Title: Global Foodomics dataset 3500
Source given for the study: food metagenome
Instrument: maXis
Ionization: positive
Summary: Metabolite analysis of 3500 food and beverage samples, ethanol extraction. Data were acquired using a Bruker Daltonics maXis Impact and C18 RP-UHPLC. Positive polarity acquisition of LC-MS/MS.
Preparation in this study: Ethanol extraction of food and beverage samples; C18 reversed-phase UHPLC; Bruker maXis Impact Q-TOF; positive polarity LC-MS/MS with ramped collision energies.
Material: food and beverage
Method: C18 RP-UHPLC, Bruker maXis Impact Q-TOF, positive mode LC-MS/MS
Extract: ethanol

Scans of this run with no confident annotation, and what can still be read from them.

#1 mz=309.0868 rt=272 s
180.0804  29
205.0746  32
206.0828  152 C14H10N2+•
207.0903  64 C14H11N2+
217.0752  28
232.0635  21
234.0774  29
235.0851  69 C15H11N2O+ loss of C2H2O3
263.0810  1000 C16H11N2O2+ loss of CH2O2
264.0836  165
265.0855  18
281.0916  136 C16H13N2O3+ loss of CO
282.0959  18
309.0869  62 precursor
Likely Flazin, O=C(O)c1cc2c([nH]c3ccccc32)c(-c2ccc(CO)o2)n1 (C17H12N2O4, [M+H]+). Confidence 0.81.
Possible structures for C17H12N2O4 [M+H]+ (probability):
- 81% Flazin, O=C(O)c1cc2c([nH]c3ccccc32)c(-c2ccc(CO)o2)n1
- 19% something else

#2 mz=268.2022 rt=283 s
95.0836  54
114.0659  107 C4H8N3O+
137.0581  58
165.1383  368 C10H17N2+
166.1450  41
192.0787  89
194.0934  101
208.1803  99 C12H22N3+ loss of C2H4O2
222.0929  67
236.1757  1000 C13H22N3O+ loss of CH4O
237.1779  51
268.2015  90 precursor
Ion C14H26N3O2+, likely [M+H]+ of C14H25N3O2; structure open. Confidence 0.80.

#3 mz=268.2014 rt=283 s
71.0474  43
81.0338  36
114.0644  69
126.1277  124 C8H16N+
152.0808  53 C7H10N3O+
155.1414  62
165.1389  549 C10H17N2+
166.1415  39
179.1517  47
192.0747  76
208.1794  188
236.1764  1000 C13H22N3O+ loss of CH4O
237.1800  135
268.1991  35 precursor
Ion C14H26N3O2+, likely [M+H]+ of C14H25N3O2; structure open. Confidence 0.81.

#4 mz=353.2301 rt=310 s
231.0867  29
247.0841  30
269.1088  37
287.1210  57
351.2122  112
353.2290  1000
Tentative composition C18H34NaO5+.

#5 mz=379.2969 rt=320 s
147.0798  400 C10H11O+
151.0757  216 C9H11O2+
163.0760  360 C10H11O2+
175.0754  227 C11H11O2+
175.1117  247 C12H15O+
203.1052  188
227.1796  250
245.1889  238 C17H25O+
255.1736  200
273.1859  318
344.2587  927 C22H34NO2+ loss of H2O + NH3
345.2599  211
361.2852  1000 C22H37N2O2+ loss of H2O
362.2870  281
Tentative composition C22H39N2O3+. Confidence 0.54.

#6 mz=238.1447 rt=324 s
108.0795  21
109.0645  78 C7H9O+
119.0855  44 C9H11+
121.0882  30
135.1024  22
136.1117  240 C9H14N+
137.0970  27
137.1133  31
148.0751  174 C9H10NO+ loss of C4H10O2
149.0816  25
150.1280  46 C10H16N+ loss of C3H4O3
178.1226  1000 C11H16NO+ loss of C2H4O2
179.1252  113
238.1438  118 precursor
Ion C13H20NO3+, likely [M+H]+ of C13H19NO3; structure open. Confidence 0.86.

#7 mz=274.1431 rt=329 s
95.0486  20
98.0619  21
105.0453  24
117.0733  26
124.0471  17
124.0759  149 C7H10NO+ (*C=CC(=O)N1CCCC1)
125.0801  25
131.0488  18
135.0437  1000 C8H7O2+ methylenedioxybenzyl or methoxybenzoyl
136.0469  59
139.0996  78
161.0601  49 C10H9O2+
232.1291  24
274.1431  287 precursor
Likely Piperamide-C5:1, O=C(C=CCCc1ccc2c(c1)OCO2)N1CCCC1 (C16H19NO3, [M+H]+). Confidence 0.71.
Possible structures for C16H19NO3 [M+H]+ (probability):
- 71% Piperamide-C5:1, O=C(C=CCCc1ccc2c(c1)OCO2)N1CCCC1
- 29% something else

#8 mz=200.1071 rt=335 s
106.0648  186 C7H8N+ loss of C6H6O
107.0724  142 C7H9N+•
108.0452  137 C6H6NO+ loss of C7H8
109.0522  1000 C6H7NO+•
110.0549  60
154.0679  24
155.0799  19
156.0804  25
167.0715  36
168.0555  21
180.0812  19
185.0835  56
198.0880  28
200.1071  291 precursor
[M+H]+ of C13H13NO; a weak lead is 3-(4-methylanilino)phenol, Cc1ccc(Nc2cccc(O)c2)cc1 or something close to it. Class: Benzene and substituted derivatives. Confidence 0.50.

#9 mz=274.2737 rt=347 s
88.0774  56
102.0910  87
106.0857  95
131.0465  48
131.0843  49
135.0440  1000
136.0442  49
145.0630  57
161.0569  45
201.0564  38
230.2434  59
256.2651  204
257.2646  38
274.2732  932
Ion formula C16H36NO2+; adduct and structure open. This scan alone may not settle the call.

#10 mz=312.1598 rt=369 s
69.0710  99
84.0802  63 C5H10N+
112.0760  1000 C6H10NO+
135.0429  72 C8H7O2+
141.0700  310 C11H9+
149.0209  104
164.1075  588 C10H14NO+
165.1109  64
169.0651  433 C12H9O+
197.0599  51 C13H9O2+
199.0762  107
227.0673  92
292.2262  54
312.1630  68
Tentatively Piperettine, O=C(C=CC=CC=Cc1ccc2c(c1)OCO2)N1CCCCC1 (C19H21NO3, [M+H]+). Confidence 0.68.
Possible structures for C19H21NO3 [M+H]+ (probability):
- 68% Piperettine, O=C(C=CC=CC=Cc1ccc2c(c1)OCO2)N1CCCCC1
- 32% something else

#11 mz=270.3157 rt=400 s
98.0601  5
154.9380  6
156.1744  32 C10H22N+
158.1903  330 C10H24N+
159.1931  27
224.2012  20
270.3152  1000 precursor
Likely Dimethyldioctylammonium, CCCCCCCC[N+](C)(C)CCCCCCCC (C18H40N, [M]+). Confidence 0.83.
Possible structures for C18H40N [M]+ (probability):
- 83% Dimethyldioctylammonium, CCCCCCCC[N+](C)(C)CCCCCCCC
- 17% something else

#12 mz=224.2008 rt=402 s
72.0806  92 C4H10N+
98.0600  1000 C5H8NO+
113.0817  30
114.0846  37
126.0922  147
127.0945  30
140.1068  360 C8H14NO+ loss of C6H12
141.1085  30
154.1210  125
168.1368  70
224.1997  688 precursor
Tentatively the lipid FA 10:1 amide of pyrrolidine (C14H25NO, [M+H]+). Confidence 0.65.

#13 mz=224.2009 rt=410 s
81.0358  69
81.0701  63 C6H9+
98.0602  86 C5H8NO+
123.1186  55
124.0747  163 C7H10NO+
168.1384  192 C10H18NO+ loss of C4H8
224.2011  1000 precursor
Tentatively the lipid FA 10:2 amide of isobutylamine (C14H25NO, [M+H]+). Confidence 0.66.

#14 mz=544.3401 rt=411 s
86.0969  39
104.1073  283 C5H14NO+
105.1109  21
124.9991  66 C2H6O4P+
146.9835  45 C4H4O4P+
184.0733  1000 C5H15NO4P+
185.0759  79
258.1097  51 C8H21NO6P+
337.2753  32
483.2471  183
484.2528  49
526.3256  50
542.3218  36
544.3397  283 precursor
Probably LPC 20:4, C28H50NO7P, as [M+H]+. Confidence 0.88.

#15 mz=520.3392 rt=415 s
86.0967  62 C5H12N+
104.1075  211 C5H14NO+
124.9995  61 C2H6O4P+
146.9817  225
184.0730  1000 C5H15NO4P+
185.0764  100
313.2738  202 C19H37O3+
337.2727  45 C21H37O3+
339.2904  52 C21H39O3+
459.2480  114
460.2539  49
502.3299  45 C26H49NO6P+ loss of H2O
518.3226  60
520.3380  252 precursor
Tentatively the lipid LPC 18:2 (C26H50NO7P, [M+H]+). Confidence 0.54.

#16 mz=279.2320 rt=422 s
67.0555  227
79.0542  121 C6H7+
81.0706  729 C6H9+
93.0690  126 C7H9+
95.0860  1000 C7H11+
107.0853  320 C8H11+
109.1002  288 C8H13+
119.0862  144 C9H11+
121.1012  189 C9H13+
131.0872  160
135.1151  161
137.0615  114
149.0936  151
149.1320  129 C11H17+
Probably FA 18:3, C18H30O2, as [M+H]+. Confidence 0.80.

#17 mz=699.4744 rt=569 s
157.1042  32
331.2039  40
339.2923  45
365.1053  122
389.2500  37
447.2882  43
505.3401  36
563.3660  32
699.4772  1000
Tentative composition C39H70O8P+. The selected precursor is its M+2 isotope peak.

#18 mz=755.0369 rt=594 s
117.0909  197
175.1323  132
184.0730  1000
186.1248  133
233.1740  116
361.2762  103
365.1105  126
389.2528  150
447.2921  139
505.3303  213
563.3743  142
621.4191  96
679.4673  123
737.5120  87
By mass alone: 117.0909 C6H13O2+.

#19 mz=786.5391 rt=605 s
117.0893  17
184.0732  1000 C5H15NO4P+
185.0753  40
186.0786  11
365.1049  12
389.2535  15
447.2942  24
505.3365  21
563.3793  19
603.5311  12
605.5502  26
621.4210  16
679.4592  12
786.5389  438 precursor
Tentative composition C46H77NO7P+. This scan alone may not settle the call. Confidence 0.59.

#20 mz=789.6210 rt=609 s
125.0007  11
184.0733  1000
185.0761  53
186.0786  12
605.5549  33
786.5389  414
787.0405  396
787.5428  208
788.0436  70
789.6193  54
Ion formula C44H87NO8P+; adduct and structure open. The selected precursor is its M+1 isotope peak.

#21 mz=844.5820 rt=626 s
117.0914  51 C6H13O2+
184.0701  52
186.1261  32
233.1739  24 C12H25O4+
313.1953  21 C24H25+
365.1048  103
389.2504  37
447.2918  35
505.3363  60
563.3873  41 C33H56O5P+
679.4531  47
680.4636  22
737.5103  36
844.5805  1000 precursor
Tentative composition C47H84NNaO8P+.

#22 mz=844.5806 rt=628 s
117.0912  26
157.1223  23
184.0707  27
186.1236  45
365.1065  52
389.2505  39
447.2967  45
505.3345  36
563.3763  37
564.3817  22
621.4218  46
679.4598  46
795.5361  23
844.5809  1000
By mass alone: 157.1223 C9H17O2+, 117.0912 C6H13O2+.

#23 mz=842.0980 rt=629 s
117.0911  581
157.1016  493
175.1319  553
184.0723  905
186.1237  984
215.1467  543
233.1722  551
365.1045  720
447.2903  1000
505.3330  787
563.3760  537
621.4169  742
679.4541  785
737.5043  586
By mass alone: 157.1016 C12H13+, 117.0911 C6H13O2+.

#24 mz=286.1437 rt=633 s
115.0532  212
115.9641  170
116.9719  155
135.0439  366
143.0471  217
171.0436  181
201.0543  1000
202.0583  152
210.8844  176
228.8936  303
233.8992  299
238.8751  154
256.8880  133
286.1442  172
Ion formula C17H20NO3+; adduct and structure open. Some main peaks are unassigned, so the spectrum may be mixed.

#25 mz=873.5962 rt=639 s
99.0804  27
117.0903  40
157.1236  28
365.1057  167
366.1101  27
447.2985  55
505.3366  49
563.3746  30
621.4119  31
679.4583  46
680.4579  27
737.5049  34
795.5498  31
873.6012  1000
Mass differences fit C6H6 to 795.5498. By mass alone: 99.0804 C6H11O+.

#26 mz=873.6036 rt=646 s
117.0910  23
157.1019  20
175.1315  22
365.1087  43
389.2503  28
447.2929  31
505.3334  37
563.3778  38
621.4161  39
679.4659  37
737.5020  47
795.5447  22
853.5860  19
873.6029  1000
By mass alone: 117.0910 C6H13O2+.

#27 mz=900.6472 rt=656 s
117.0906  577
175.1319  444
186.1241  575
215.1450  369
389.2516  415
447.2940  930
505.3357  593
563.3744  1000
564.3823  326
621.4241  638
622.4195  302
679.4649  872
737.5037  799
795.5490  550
Unassigned.

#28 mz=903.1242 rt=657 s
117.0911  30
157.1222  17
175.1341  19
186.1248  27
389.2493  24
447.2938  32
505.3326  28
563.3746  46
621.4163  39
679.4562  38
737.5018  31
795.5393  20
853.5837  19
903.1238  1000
By mass alone: 157.1222 C9H17O2+, 117.0911 C6H13O2+.

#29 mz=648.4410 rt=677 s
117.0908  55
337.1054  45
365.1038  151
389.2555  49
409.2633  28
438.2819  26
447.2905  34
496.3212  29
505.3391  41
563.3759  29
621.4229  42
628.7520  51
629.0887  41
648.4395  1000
Tentative composition C39H63NNaO3S+. This scan alone may not settle the call.
